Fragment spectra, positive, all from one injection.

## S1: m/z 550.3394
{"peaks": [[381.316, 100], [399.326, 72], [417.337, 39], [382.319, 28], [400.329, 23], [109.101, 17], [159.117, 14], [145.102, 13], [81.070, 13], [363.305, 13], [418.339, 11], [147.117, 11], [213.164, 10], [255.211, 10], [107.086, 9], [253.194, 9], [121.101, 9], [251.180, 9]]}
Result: Likely formula C27H48O8S ([M+NH4]+, ion C27H52NO8S+). Eluted at 3.9 min.

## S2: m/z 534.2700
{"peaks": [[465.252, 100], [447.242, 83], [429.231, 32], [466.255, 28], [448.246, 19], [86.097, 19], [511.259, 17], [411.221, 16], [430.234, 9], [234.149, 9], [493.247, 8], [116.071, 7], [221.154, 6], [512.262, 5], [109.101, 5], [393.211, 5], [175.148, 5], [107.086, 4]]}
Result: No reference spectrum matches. No confident formula. Low-mass fragments fit 116.071 C5H10NO2+, 109.101 C8H13+, 86.097 C5H12N+. Possible markers: 86.097 (leucine or isoleucine immonium). Eluted at 3.9 min.

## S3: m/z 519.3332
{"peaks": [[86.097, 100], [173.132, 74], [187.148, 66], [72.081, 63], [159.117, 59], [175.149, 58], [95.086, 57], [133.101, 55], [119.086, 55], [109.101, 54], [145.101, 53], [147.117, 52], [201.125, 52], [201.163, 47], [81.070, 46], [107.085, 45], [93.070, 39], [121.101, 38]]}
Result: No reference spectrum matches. Candidate ion formulas, none certain: C31H43N4O3+ 0.24. Low-mass fragments fit 173.132 C13H17+, 159.117 C12H15+, 147.117 C11H15+, 145.101 C11H13+, 133.101 C10H13+, 121.101 C9H13+, 119.086 C9H11+, 109.101 C8H13+, 107.085 C8H11+, 95.086 C7H11+, 93.070 C7H9+, 86.097 C5H12N+, 81.070 C6H9+, 72.081 C4H10N+. Possible markers: 86.097 (leucine or isoleucine immonium). Eluted at 3.8 min.

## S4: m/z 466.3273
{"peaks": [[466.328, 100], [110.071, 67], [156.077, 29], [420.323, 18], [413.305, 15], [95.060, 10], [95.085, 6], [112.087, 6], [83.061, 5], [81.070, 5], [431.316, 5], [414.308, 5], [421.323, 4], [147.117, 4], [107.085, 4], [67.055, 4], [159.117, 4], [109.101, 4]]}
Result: Tentative composition C25H44N3O5+. Eluted at 3.8 min.
Assigned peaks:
67.055: C5H7+
81.070: C6H9+
83.061: C4H7N2+
95.060: C5H7N2+
95.085: C7H11+
107.085: C8H11+
109.101: C8H13+
110.071: C5H8N3+
112.087: C5H10N3+
147.117: C11H15+
156.077: C6H10N3O2+
159.117: C12H15+
413.305: C25H39N3O2+•
420.323: C24H42N3O3+ loss of CH2O2
466.328: C25H44N3O5+ precursor
Chance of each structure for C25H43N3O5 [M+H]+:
O=C(O)CCCCCCCCCCCCCCCCCC(=O)NC(Cc1cnc[nH]1)C(=O)O (in silico) 10%
other 90%

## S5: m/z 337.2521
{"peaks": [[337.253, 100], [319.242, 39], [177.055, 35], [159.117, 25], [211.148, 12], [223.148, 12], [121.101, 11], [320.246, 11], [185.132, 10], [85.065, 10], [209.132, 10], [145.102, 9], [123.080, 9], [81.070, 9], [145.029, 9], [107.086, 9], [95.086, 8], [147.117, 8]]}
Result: Tentative composition C24H33O+. This scan alone may not settle the call. Eluted at 3.9 min.
Assigned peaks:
81.070: C6H9+
85.065: C5H9O+
95.086: C7H11+
107.086: C8H11+
121.101: C9H13+
123.080: C8H11O+
145.102: C11H13+
147.117: C11H15+
159.117: C12H15+
185.132: C14H17+
209.132: C16H17+
211.148: C16H19+
223.148: C17H19+
319.242: C24H31+ loss of H2O
337.253: C24H33O+ precursor

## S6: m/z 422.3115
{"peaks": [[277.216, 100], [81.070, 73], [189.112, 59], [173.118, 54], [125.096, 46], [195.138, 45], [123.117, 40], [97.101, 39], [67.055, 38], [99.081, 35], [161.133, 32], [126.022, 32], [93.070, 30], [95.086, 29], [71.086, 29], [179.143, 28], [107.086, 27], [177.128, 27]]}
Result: Likely the lipid MG 18:1;O3 (C21H40O7, [M+NH4]+). Eluted at 3.7 min.
Assigned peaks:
67.055: C5H7+
71.086: C5H11+
81.070: C6H9+
93.070: C7H9+
95.086: C7H11+
97.101: C7H13+
99.081: C6H11O+
107.086: C8H11+
123.117: C9H15+
125.096: C8H13O+
161.133: C12H17+
173.118: C9H17O3+
177.128: C12H17O+
179.143: C12H19O+
189.112: C9H17O4+
195.138: C12H19O2+
277.216: C18H29O2+

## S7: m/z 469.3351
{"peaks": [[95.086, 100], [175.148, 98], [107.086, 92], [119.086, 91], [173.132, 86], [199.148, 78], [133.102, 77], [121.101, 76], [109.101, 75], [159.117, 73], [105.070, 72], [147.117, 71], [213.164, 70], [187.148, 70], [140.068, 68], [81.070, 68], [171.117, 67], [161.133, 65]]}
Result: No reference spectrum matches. No confident formula. Low-mass fragments fit 173.132 C13H17+, 171.117 C13H15+, 161.133 C12H17+, 159.117 C12H15+, 147.117 C11H15+, 133.102 C10H13+, 121.101 C9H13+, 119.086 C9H11+, 109.101 C8H13+, 107.086 C8H11+, 105.070 C8H9+, 95.086 C7H11+, 81.070 C6H9+. Eluted at 3.8 min.

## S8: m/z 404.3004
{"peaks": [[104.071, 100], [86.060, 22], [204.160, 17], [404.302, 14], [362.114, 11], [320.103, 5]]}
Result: Tentative composition C21H42NO6+. This scan alone may not settle the call. Eluted at 3.7 min.
Assigned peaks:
86.060: C4H8NO+
104.071: C4H10NO2+
204.160: C10H22NO3+
404.302: C21H42NO6+ precursor

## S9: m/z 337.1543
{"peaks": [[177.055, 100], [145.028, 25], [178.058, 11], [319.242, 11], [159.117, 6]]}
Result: [M+H]+ of C20H20N2O3; best candidate, uncertain: COc1cc(C=CC(=O)NCCc2c[nH]c3ccccc23)ccc1O. Eluted at 3.9 min.
Assigned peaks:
145.028: C9H5O2+
159.117: C12H15+
177.055: C10H9O3+
Chance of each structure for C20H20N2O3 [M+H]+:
COc1cc(C=CC(=O)NCCc2c[nH]c3ccccc23)ccc1O 57%
other 43%

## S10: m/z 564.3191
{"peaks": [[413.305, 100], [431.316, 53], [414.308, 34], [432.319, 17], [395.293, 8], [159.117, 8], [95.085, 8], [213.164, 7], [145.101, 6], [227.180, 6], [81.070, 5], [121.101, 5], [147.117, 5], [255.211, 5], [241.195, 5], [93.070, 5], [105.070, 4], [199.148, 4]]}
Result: Likely formula C27H46O9S ([M+NH4]+, ion C27H50NO9S+). Eluted at 3.9 min.

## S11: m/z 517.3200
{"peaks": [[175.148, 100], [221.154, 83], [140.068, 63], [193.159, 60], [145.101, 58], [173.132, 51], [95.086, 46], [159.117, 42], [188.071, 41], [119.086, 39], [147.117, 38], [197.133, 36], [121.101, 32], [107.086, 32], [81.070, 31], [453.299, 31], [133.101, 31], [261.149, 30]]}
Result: Tentative composition C30H45O7+. Eluted at 3.9 min.
Assigned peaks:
81.070: C6H9+
95.086: C7H11+
107.086: C8H11+
119.086: C9H11+
121.101: C9H13+
133.101: C10H13+
145.101: C11H13+
147.117: C11H15+
159.117: C12H15+
173.132: C13H17+
175.148: C13H19+
193.159: C13H21O+
197.133: C15H17+
221.154: C14H21O2+
261.149: C16H21O3+
453.299: C29H41O4+ loss of CH2O2 + H2O

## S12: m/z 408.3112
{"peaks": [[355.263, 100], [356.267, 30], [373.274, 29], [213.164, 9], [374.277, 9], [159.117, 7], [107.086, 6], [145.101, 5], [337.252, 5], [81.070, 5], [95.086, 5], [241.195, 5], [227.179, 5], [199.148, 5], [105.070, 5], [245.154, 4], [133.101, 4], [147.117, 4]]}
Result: Tentatively 7alpha-hydroxy-3-oxo-5beta-cholan-24-oate, CC(CCC(=O)O)C1CCC2C3C(O)CC4CC(=O)CCC4(C)C3CCC12C or a related isomer (C24H38O4, [M+NH4]+). Likely class: Steroids and steroid derivatives. Eluted at 3.7 min.
Assigned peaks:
81.070: C6H9+
95.086: C7H11+
105.070: C8H9+
107.086: C8H11+
133.101: C10H13+
145.101: C11H13+
147.117: C11H15+
159.117: C12H15+
199.148: C15H19+
213.164: C16H21+
337.252: C24H33O+ loss of H9NO3
355.263: C24H35O2+ loss of 2 H2O + NH3
373.274: C24H37O3+ loss of H2O + NH3
Chance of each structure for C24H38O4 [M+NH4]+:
Apocholic acid, CC(CCC(=O)O)C1CCC2=C3CCC4CC(O)CCC4(C)C3CC(O)C21C 30%
7alpha-hydroxy-3-oxo-5beta-cholan-24-oate, CC(CCC(=O)O)C1CCC2C3C(O)CC4CC(=O)CCC4(C)C3CCC12C 12%
other 58%

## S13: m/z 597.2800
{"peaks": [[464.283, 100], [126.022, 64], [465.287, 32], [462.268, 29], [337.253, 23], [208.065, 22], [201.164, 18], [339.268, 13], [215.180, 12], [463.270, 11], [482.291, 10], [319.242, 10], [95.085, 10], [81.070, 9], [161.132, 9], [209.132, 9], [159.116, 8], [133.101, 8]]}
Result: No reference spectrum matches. No confident formula. Low-mass fragments fit 161.132 C12H17+, 159.116 C12H15+, 133.101 C10H13+, 95.085 C7H11+, 81.070 C6H9+. Eluted at 3.7 min.

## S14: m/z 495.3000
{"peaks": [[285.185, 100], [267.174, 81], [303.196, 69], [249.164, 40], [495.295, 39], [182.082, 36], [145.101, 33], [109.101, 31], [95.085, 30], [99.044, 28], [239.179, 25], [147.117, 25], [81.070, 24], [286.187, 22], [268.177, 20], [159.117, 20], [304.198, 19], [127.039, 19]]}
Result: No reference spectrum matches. Candidate ion formulas, none certain: C25H43N4O4S+ 0.16. Low-mass fragments fit 159.117 C12H15+, 147.117 C11H15+, 145.101 C11H13+, 109.101 C8H13+, 95.085 C7H11+, 81.070 C6H9+. Eluted at 3.8 min.

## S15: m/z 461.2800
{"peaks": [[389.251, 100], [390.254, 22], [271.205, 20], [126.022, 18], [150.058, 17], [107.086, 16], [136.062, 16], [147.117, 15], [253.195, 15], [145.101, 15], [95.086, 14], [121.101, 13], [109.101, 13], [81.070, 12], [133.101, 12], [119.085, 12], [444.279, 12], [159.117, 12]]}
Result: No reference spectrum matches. No confident formula. Low-mass fragments fit 159.117 C12H15+, 147.117 C11H15+, 145.101 C11H13+, 133.101 C10H13+, 121.101 C9H13+, 119.085 C9H11+, 109.101 C8H13+, 107.086 C8H11+, 95.086 C7H11+, 81.070 C6H9+. Eluted at 3.7 min.

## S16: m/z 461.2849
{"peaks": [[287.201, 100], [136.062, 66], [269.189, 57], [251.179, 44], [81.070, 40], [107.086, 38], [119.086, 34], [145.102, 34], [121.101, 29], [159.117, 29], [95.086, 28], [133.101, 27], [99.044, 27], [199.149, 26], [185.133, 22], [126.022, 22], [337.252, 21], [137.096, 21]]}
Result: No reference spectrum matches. No confident formula. Low-mass fragments fit 159.117 C12H15+, 145.102 C11H13+, 133.101 C10H13+, 121.101 C9H13+, 119.086 C9H11+, 107.086 C8H11+, 95.086 C7H11+, 81.070 C6H9+. Eluted at 3.9 min.

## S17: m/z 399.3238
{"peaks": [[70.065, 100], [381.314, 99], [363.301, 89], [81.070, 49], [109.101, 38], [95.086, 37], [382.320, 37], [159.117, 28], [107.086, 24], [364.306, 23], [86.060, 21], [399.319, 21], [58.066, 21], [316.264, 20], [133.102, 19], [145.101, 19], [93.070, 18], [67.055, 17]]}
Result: Likely formula C22H42N2O4 ([M+H]+, ion C22H43N2O4+). Eluted at 3.9 min.
Assigned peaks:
58.066: C3H8N+
67.055: C5H7+
70.065: C4H8N+
81.070: C6H9+
86.060: C4H8NO+
93.070: C7H9+
95.086: C7H11+
107.086: C8H11+
109.101: C8H13+
133.102: C10H13+
145.101: C11H13+
159.117: C12H15+
316.264: C21H34NO+ loss of CH9NO3
363.301: C22H39N2O2+ loss of 2 H2O
381.314: C22H41N2O3+ loss of H2O
399.319: C22H43N2O4+ precursor

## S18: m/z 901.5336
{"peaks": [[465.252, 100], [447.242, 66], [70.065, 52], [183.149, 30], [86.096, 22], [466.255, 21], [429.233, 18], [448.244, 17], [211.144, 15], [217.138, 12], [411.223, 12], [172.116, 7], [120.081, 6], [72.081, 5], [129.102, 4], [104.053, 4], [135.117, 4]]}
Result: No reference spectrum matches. No confident formula. Low-mass fragments fit 120.081 C8H10N+, 86.096 C5H12N+, 70.065 C4H8N+. Possible markers: 86.096 (leucine or isoleucine immonium), 70.065 (proline immonium). Eluted at 3.9 min.

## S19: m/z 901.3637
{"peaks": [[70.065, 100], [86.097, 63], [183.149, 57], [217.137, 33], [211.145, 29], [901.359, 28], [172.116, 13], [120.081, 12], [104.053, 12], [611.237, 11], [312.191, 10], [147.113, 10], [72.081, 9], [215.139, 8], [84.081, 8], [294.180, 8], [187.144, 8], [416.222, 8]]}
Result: Likely formula C48H54N4O12 ([M+Na]+, ion C48H54N4NaO12+). Another ion of the same compound would help confirm this. Eluted at 3.8 min.
Assigned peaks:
70.065: C4H8N+
72.081: C4H10N+
84.081: C5H10N+
86.097: C5H12N+
120.081: C8H10N+
147.113: C6H15N2O2+
183.149: C10H19N2O+
187.144: C9H19N2O2+
215.139: C10H19N2O3+
901.359: C48H54N4NaO12+ precursor

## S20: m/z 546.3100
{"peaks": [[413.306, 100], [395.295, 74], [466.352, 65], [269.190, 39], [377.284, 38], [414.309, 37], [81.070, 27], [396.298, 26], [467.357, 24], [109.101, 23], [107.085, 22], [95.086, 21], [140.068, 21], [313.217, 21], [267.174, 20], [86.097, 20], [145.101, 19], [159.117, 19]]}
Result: Tentative composition C27H48NO8S+. This scan alone may not settle the call. Eluted at 3.8 min.
Assigned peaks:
81.070: C6H9+
95.086: C7H11+
107.085: C8H11+
109.101: C8H13+
145.101: C11H13+
159.117: C12H15+
267.174: C19H23O+
269.190: C19H25O+
466.352: C27H48NO5+ loss of SO3

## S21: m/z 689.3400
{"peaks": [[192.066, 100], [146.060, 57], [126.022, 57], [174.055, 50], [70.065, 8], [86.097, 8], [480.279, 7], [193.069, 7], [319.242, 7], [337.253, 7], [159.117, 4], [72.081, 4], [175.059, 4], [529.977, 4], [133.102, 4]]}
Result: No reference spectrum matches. No confident formula. Low-mass fragments fit 86.097 C5H12N+, 70.065 C4H8N+. Eluted at 3.9 min.

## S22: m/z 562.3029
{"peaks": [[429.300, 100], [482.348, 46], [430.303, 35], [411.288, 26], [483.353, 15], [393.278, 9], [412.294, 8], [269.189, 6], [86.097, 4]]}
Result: Tentative composition C27H48NO9S+. This scan alone may not settle the call. Eluted at 3.8 min.

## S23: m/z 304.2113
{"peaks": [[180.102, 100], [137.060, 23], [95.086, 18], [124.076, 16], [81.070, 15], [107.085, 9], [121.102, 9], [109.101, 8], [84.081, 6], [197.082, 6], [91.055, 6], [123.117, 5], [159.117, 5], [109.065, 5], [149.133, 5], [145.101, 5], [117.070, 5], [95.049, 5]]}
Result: Tentative composition C15H30NO5+. Another ion of the same compound would help confirm this. Much of the strong signal is not assigned to this ion. Eluted at 3.8 min.

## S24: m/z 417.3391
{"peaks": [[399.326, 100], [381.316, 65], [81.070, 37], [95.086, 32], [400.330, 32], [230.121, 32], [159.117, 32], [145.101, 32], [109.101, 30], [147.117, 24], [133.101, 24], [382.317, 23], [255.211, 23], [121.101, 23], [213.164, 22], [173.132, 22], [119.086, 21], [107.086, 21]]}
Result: Ion formula C27H45O3+; adduct and structure open. This scan alone may not settle the call. Eluted at 3.8 min.
Assigned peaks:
81.070: C6H9+
95.086: C7H11+
107.086: C8H11+
109.101: C8H13+
119.086: C9H11+
121.101: C9H13+
133.101: C10H13+
145.101: C11H13+
147.117: C11H15+
159.117: C12H15+
173.132: C13H17+
213.164: C16H21+
255.211: C19H27+
381.316: C27H41O+ loss of 2 H2O
399.326: C27H43O2+ loss of H2O

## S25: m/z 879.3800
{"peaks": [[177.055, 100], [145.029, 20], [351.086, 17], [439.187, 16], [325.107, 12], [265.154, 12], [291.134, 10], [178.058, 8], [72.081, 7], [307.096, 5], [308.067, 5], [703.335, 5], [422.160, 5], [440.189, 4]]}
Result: Likely formula C48H54N4O12 ([M+H]+, ion C48H55N4O12+). Eluted at 3.8 min.
Assigned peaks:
72.081: C4H10N+
145.029: C9H5O2+
177.055: C10H9O3+
265.154: C14H21N2O3+
291.134: C15H19N2O4+
308.067: C16H10N3O4+
422.160: C24H24NO6+
439.187: C24H27N2O6+

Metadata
Organism: Mus musculus
Acquired on: Q Exactive
Preparation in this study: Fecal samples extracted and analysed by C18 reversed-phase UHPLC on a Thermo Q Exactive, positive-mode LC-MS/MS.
Sample metadata: method: C18 RP UHPLC, Q Exactive, positive mode; time: day 4 of sleep disruption; treatment: sleep disruption; medium: regular chow diet; strain: C57BL/6N; latitude and longitude as deposited: 42.06 N, 87.67 W; material: feces
Title: ONR MouseStudy
Repository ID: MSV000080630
